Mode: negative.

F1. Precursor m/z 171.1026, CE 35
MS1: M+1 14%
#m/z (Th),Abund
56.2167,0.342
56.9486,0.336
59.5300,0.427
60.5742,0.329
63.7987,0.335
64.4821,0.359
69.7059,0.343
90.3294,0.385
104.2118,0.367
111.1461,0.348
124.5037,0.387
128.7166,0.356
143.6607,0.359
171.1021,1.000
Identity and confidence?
Best ion formula, uncertain: C9H15O3-. This scan alone may not settle the call. Some main peaks are unassigned, so the spectrum may be mixed. It comes off at 1164 s.

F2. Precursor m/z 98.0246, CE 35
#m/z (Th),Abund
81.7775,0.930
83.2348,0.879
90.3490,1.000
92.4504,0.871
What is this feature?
Best ion formula, uncertain: C4H4NO2-. This scan alone may not settle the call. Some main peaks are unassigned, so the spectrum may be mixed. It comes off at 1164 s.

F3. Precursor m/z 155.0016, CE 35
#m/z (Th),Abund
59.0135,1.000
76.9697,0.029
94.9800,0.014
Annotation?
Best ion formula, uncertain: C3H7O5S-. The call may need more than this one scan. Estimated probability 0.84. It comes off at 1165 s.
Peak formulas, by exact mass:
59.0135 C2H3O2- loss of CH4O3S
Possible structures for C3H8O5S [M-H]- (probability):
LLQ, O=S(=O)(O)CC(O)CO 0.45
2,2-dihydroxypropane-1-sulfonic acid, CC(O)(O)CS(=O)(=O)O 0.03
other 0.52

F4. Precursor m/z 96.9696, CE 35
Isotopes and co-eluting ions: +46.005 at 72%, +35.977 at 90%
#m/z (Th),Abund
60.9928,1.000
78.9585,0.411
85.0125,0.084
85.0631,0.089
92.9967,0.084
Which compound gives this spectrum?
Likely formula CH3ClO3 ([M-H]-, ion CH2ClO3-). This scan alone may not settle the call. Estimated probability 0.82. It comes off at 1166 s.
Peak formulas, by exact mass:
60.9928 CHO3- loss of HCl
78.9585 CClO2- loss of H2O
Possible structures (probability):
chloromethanetriol, OC(O)(O)Cl as [M-H]- 0.28
Carbonic acid, O=C(O)O as [M+Cl]- 0.09
other 0.63

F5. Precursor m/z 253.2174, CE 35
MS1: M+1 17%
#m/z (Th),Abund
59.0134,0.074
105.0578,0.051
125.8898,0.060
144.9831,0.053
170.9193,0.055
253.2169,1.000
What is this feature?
Best ion formula, uncertain: C16H29O2-. It comes off at 1166 s.

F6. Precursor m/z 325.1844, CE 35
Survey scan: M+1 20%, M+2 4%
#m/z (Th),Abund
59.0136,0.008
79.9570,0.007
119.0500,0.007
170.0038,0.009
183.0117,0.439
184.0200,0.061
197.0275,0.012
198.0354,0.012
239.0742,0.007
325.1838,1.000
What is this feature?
Tentatively 4-dodecan-6-ylbenzenesulfonic acid, CCCCCCC(CCCCC)c1ccc(S(=O)(=O)O)cc1 or a related isomer (C18H30O3S, [M-H]-). Class: Benzene and substituted derivatives. Estimated probability 0.52. It comes off at 1167 s.
Peak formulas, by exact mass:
183.0117 C8H7O3S-
184.0200 C8H8O3S-•
325.1838 C18H29O3S- (precursor)
Possible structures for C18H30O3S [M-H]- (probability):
4-dodecan-3-ylbenzenesulfonic acid, CCCCCCCCCC(CC)c1ccc(S(=O)(=O)O)cc1 0.30
4-dodecan-2-ylbenzenesulfonic acid, CCCCCCCCCCC(C)c1ccc(S(=O)(=O)O)cc1 0.09
4-dodecan-6-ylbenzenesulfonic acid, CCCCCCC(CCCCC)c1ccc(S(=O)(=O)O)cc1 0.03
4-(4,6,8-trimethylnonan-3-yl)benzenesulfonic acid, CCC(c1ccc(S(=O)(=O)O)cc1)C(C)CC(C)CC(C)C 0.03
other 0.55

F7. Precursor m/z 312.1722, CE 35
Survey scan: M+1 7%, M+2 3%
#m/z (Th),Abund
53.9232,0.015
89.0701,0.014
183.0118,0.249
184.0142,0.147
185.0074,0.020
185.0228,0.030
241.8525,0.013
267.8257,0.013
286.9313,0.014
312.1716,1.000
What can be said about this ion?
Likely formula C17H28O3S ([M-H]-, ion C17H27O3S-). What was isolated is the M+1 isotope of that ion. Estimated probability 0.93. It comes off at 1167 s.

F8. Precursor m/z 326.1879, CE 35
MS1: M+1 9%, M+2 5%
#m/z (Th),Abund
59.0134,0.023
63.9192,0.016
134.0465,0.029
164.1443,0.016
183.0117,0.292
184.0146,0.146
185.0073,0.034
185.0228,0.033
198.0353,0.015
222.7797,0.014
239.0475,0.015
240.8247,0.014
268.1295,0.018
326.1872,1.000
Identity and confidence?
Tentatively 4-dodecan-6-ylbenzenesulfonic acid, CCCCCCC(CCCCC)c1ccc(S(=O)(=O)O)cc1 or a related isomer (C18H30O3S, [M-H]-). Class: Benzene and substituted derivatives. What was isolated is the M+1 isotope of that ion. Estimated probability 0.51. It comes off at 1167 s.

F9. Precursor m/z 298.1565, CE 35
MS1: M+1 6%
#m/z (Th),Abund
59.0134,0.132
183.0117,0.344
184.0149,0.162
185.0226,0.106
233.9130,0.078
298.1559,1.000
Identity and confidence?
Likely formula C16H26O3S ([M-H]-, ion C16H25O3S-). Class: Benzene and substituted derivatives. What was isolated is the M+1 isotope of that ion. Estimated probability 0.93. It comes off at 1167 s.

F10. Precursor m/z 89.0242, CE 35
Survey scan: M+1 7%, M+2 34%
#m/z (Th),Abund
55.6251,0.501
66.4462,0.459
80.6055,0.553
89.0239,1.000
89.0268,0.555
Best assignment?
Best ion formula, uncertain: C3H5O3-. May be an in-source fragment. It comes off at 1167 s.

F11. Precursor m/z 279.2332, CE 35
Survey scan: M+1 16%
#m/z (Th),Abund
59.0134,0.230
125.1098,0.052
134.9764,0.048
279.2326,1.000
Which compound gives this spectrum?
Best ion formula, uncertain: C18H31O2-. Estimated probability 0.85. It comes off at 1167 s.
Peak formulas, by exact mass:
59.0134 C2H3O2-
279.2326 C18H31O2- (precursor)

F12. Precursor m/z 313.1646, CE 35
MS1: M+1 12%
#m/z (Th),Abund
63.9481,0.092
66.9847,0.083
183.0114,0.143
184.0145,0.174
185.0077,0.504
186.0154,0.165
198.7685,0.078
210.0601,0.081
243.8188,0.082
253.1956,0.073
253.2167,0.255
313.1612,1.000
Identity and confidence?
Best ion formula, uncertain: C17H27O3S-. What was isolated is the M+2 isotope of that ion. It comes off at 1168 s.

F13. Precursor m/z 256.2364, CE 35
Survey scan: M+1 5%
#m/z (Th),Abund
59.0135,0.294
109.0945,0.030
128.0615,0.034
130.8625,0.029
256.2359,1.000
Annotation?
Likely formula C16H32O2 ([M-H]-, ion C16H31O2-). What was isolated is the M+1 isotope of that ion. Estimated probability 0.77. It comes off at 1168 s.

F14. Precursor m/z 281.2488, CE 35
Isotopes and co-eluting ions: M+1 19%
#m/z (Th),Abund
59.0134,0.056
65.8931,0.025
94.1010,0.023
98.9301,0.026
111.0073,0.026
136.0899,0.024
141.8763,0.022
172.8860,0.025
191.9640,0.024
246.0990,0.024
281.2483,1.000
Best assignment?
Best ion formula, uncertain: C18H33O2-. It comes off at 1168 s.

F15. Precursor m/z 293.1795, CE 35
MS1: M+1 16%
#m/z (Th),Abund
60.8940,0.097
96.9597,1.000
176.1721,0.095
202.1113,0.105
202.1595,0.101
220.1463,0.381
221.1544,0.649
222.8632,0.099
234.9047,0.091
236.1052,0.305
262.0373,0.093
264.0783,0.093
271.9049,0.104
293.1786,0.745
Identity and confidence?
[M-H]- of C14H30O4S; probably Myristyl sulfate, CCCCCCCCCCCCCCOS(=O)(=O)O or a near isomer. This scan alone may not settle the call. Estimated probability 0.75. It comes off at 1169 s.
Peak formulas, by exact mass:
96.9597 HO4S-
221.1544 C14H21O2- loss of H8O2S
293.1786 C14H29O4S- (precursor)
Possible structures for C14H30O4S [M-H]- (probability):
Myristyl sulfate, CCCCCCCCCCCCCCOS(=O)(=O)O 0.75
other 0.25

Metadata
Species: Vibrio cholerae
Mass spectrometer: Thermo Fusion Orbitrap
Method: hilic neg
Material: bacterial cells
Strain: N16961 background
Sample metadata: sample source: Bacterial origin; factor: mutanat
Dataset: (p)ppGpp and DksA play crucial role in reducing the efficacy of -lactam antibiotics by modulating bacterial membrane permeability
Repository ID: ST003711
